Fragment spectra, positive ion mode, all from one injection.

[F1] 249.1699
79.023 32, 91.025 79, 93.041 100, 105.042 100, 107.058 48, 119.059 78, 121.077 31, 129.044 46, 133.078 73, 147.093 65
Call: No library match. Formula: undetermined. Observed at 277 s.

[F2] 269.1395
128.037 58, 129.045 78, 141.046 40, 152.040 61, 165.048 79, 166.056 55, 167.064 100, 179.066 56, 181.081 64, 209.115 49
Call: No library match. Formula: undetermined. Neutral losses: C2H4O2 to 209.115. Observed at 260 s.

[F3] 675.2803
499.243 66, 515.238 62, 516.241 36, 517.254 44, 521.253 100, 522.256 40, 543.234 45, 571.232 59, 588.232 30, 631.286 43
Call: C37H40N4NaO7+; most likely C37H40N4O7 as [M+Na]+. No structure assigned. This ion alone may not settle the call. Observed at 427 s.

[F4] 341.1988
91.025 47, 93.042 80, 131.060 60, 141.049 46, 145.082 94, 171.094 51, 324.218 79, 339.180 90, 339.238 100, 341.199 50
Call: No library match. Formula: undetermined. Observed at 282 s.

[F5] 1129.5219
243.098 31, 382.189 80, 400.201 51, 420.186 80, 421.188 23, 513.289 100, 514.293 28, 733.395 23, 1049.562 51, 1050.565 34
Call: Best ion formula, uncertain: C53H77N8O17S+. Observed at 185 s.

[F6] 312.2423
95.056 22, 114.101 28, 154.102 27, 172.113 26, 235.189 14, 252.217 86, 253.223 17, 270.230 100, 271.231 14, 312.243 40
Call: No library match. Formula candidates: C15H30N5O2+ (46% of fragment height). Neutral losses: C2H2O to 270.230, C2H4O2 to 252.217. Low-mass fragments fit 172.113 C12H14N+, 114.101 C5H12N3+. Observed at 313 s.

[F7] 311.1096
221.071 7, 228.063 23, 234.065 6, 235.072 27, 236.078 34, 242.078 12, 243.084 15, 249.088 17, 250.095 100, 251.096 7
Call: Reads as metal adduct ion. Observed at 403 s.

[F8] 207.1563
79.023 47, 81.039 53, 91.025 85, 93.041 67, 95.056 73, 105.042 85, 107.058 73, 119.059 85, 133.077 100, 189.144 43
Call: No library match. Formula: undetermined. Neutral losses: H2O to 189.144. Observed at 307 s.

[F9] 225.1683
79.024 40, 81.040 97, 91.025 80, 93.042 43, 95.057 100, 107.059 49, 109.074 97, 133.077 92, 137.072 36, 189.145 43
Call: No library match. Formula: undetermined. Neutral losses: 2 H2O to 189.145. Observed at 307 s.

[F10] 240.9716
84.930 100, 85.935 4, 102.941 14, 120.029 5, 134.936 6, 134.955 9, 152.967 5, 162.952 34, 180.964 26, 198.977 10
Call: Reads as inorganic or metal-containing ion. Observed at 17 s.

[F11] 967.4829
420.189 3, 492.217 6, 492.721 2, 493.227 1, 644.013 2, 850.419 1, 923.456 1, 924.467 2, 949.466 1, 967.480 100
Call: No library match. Formula: undetermined. Neutral losses: H2O to 949.466, HNCO to 924.467. Observed at 68 s.

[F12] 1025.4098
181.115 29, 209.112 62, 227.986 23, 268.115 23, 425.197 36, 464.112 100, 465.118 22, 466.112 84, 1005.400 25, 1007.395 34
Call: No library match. Formula: undetermined. Neutral losses: H2O to 1007.395, HF to 1005.400. Observed at 132 s.

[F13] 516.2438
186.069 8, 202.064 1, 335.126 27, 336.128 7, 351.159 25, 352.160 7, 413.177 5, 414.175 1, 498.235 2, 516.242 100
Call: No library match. Formula candidates: C24H39NO9P+ (92% of fragment height). Observed at 31 s.

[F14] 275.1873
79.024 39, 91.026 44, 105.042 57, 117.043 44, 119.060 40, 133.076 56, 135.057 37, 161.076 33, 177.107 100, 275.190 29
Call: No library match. Formula: undetermined. Low-mass fragments fit 133.076 C8H9N2+. Observed at 298 s.

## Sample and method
Source given for the study: Rivulariaceae
MS platform: maXis
This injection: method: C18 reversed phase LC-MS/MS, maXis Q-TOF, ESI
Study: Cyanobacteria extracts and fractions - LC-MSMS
